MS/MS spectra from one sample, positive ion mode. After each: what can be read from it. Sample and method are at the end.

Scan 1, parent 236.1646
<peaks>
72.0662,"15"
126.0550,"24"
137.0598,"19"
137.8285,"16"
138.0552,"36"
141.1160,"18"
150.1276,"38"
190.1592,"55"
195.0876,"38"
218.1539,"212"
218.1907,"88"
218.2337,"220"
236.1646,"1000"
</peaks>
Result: Best ion formula, uncertain: C14H22NO2+. (p = 0.79). Observed at 186 s.
Possible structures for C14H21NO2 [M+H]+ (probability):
- N,O-Didesmethyltramadol, CNCC1CCCCC1(O)c1cccc(O)c1: 11%
- other: 89%
Peak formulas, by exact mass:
- 126.0550: C6H8NO2+
- 137.0598: C8H9O2+ (loss of C6H13N)
- 138.0552: C7H8NO2+ (loss of C7H14)
- 150.1276: C10H16N+ (loss of C4H6O2)
- 190.1592: C13H20N+ (loss of CH2O2)
- 218.1539: C14H20NO+ (loss of H2O)
- 236.1646: precursor

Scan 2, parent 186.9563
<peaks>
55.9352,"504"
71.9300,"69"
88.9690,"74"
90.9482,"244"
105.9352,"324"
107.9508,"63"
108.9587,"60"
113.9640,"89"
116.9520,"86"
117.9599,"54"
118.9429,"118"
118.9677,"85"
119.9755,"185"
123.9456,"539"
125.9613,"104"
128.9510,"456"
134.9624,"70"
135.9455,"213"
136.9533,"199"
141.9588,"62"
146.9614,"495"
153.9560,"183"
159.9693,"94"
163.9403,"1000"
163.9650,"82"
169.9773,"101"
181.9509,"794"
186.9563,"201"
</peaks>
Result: Reads as inorganic or metal-containing ion. (p = 0.80). Observed at 184 s.

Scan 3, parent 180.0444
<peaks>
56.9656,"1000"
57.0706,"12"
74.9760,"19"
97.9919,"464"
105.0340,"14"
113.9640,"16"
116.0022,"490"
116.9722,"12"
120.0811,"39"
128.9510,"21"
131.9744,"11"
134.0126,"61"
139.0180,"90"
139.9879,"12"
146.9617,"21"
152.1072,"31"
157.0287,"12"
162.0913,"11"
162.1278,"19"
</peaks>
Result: Reads as calcium adduct ion (CaC6H10N3O+). (p = 0.94). Observed at 193 s.

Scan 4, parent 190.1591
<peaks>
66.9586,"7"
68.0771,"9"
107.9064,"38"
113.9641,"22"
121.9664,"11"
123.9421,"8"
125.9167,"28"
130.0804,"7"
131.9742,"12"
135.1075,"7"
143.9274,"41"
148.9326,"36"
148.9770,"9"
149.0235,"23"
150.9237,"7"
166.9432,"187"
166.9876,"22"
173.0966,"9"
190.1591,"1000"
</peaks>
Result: Best ion formula, uncertain: C13H20N+. May be an in-source fragment. Observed at 192 s.

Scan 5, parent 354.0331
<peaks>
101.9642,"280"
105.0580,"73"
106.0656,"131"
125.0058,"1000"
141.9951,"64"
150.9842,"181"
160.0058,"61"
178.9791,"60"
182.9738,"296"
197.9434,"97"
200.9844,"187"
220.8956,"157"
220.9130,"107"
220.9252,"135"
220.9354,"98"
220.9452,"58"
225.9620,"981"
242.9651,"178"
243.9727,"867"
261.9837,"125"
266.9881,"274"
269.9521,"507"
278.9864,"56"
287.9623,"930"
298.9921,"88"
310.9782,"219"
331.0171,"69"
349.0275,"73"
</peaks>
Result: Reads as inorganic or metal-containing ion. (p = 0.80). Observed at 187 s.

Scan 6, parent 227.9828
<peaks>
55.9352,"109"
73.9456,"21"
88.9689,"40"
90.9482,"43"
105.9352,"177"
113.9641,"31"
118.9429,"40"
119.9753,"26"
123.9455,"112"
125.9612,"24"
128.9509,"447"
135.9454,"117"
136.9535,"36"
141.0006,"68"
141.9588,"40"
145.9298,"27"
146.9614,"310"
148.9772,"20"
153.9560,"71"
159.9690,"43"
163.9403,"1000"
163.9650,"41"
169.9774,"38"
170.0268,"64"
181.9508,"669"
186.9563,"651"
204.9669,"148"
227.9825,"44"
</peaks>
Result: Reads as inorganic or metal-containing ion. (p = 0.80). Observed at 192 s.

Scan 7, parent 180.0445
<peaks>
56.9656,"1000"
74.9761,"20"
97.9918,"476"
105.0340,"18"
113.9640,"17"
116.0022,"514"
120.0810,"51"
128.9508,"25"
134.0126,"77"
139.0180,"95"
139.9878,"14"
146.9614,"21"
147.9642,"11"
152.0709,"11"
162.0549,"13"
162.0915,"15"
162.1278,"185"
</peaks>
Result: Reads as calcium adduct ion (CaC6H10N3O+). (p = 0.94). Observed at 187 s.

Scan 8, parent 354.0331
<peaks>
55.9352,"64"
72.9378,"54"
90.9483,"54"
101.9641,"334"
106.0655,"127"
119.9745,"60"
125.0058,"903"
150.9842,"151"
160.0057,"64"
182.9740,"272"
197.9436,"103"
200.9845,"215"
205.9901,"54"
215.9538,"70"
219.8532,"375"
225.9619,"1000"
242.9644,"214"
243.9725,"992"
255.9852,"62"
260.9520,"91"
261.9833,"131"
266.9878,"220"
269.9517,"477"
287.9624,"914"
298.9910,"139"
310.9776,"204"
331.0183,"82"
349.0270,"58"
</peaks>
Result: Reads as inorganic or metal-containing ion. (p = 0.80). Observed at 180 s.

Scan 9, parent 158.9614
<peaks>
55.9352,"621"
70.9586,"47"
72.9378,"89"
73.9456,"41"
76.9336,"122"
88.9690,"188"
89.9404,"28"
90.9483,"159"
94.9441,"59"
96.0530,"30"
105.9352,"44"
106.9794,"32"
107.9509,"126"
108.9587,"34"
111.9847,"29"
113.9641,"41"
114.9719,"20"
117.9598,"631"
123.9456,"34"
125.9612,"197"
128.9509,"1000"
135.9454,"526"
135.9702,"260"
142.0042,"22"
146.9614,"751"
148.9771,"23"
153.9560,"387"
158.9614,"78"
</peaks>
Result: Reads as inorganic or metal-containing ion. (p = 0.80). Observed at 183 s.

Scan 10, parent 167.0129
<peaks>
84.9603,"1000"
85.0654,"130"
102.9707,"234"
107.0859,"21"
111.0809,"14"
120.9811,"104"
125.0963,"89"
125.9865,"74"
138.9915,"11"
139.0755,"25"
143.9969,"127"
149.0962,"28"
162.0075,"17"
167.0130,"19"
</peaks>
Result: Reads as calcium adduct ion (CaC5H7N2O2+). (p = 0.54). Observed at 194 s.

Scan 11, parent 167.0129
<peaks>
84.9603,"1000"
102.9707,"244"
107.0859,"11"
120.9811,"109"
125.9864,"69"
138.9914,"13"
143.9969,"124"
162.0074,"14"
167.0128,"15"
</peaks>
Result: Reads as inorganic or metal-containing ion. (p = 0.80). Observed at 182 s.

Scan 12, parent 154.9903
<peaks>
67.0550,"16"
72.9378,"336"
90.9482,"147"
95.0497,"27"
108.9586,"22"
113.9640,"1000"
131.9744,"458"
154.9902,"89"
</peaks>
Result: Reads as inorganic or metal-containing ion. (p = 0.80). Observed at 191 s.

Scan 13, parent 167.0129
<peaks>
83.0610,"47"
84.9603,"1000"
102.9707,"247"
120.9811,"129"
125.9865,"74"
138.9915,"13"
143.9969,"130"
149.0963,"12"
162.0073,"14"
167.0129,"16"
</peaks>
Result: Reads as inorganic or metal-containing ion. (p = 0.80). Observed at 188 s.

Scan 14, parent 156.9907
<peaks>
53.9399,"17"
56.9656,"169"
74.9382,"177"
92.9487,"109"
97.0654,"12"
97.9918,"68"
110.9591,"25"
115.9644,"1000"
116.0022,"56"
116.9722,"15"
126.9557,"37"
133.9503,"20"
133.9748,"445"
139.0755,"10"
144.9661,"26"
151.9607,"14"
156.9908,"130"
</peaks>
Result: Reads as inorganic or metal-containing ion. (p = 0.80). Observed at 184 s.

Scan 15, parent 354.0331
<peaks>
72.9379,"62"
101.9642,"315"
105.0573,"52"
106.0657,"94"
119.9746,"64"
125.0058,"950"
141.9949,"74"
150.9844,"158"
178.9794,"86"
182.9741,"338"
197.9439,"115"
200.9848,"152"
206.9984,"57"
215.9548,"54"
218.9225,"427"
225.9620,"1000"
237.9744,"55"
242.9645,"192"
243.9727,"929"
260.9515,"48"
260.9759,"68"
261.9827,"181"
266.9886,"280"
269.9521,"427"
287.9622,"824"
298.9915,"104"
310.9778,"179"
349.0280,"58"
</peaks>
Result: Reads as inorganic or metal-containing ion. (p = 0.80). Observed at 193 s.

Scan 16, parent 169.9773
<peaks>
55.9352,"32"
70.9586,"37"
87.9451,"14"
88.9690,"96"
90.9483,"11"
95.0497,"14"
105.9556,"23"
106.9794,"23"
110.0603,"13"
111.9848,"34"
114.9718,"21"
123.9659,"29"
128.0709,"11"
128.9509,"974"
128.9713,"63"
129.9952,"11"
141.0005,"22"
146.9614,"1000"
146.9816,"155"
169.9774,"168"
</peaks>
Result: Reads as inorganic or metal-containing ion. (p = 0.80). Observed at 184 s.

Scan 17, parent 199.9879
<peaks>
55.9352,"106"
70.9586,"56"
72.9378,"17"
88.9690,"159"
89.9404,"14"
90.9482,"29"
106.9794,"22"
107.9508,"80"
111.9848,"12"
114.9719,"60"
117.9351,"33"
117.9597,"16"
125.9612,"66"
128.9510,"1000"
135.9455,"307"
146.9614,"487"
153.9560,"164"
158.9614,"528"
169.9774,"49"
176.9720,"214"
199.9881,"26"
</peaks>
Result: Reads as inorganic or metal-containing ion. (p = 0.80). Observed at 185 s.

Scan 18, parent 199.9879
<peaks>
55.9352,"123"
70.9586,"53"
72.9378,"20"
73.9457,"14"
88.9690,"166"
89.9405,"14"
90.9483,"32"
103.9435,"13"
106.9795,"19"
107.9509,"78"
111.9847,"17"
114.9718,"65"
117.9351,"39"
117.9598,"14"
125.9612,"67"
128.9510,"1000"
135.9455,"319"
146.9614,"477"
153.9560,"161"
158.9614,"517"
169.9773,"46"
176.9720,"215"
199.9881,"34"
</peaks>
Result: Reads as inorganic or metal-containing ion. (p = 0.80). Observed at 191 s.

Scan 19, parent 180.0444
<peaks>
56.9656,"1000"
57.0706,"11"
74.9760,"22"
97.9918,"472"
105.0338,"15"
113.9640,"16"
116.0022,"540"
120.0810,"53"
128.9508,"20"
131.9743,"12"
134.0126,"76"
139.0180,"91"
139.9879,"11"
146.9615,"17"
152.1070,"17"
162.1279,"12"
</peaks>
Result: Reads as calcium adduct ion (CaC6H10N3O+). (p = 0.94). Observed at 180 s.

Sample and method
Source given for the study: Synechococcus and Environmental
Acquired on: Q-Exactive HF
Preparation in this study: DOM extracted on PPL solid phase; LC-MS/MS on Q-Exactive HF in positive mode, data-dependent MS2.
Method: Q-Exactive HF, positive mode, MS2
Title: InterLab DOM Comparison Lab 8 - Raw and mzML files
Keywords: InterLab DOM Samples
